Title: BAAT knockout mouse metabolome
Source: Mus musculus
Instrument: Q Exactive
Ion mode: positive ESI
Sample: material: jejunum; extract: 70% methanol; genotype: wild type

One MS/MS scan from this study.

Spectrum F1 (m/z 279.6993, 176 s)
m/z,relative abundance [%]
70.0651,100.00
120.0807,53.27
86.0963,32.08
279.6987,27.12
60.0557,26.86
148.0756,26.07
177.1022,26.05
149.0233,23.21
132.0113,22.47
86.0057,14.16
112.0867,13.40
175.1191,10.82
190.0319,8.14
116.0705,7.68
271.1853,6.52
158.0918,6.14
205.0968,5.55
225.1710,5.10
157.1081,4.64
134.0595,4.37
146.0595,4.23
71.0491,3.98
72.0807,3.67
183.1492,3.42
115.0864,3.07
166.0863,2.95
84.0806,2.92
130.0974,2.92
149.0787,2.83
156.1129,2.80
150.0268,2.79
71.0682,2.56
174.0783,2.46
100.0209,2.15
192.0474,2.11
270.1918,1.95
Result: Low-mass fragments fit 70.0651 C4H8N+.
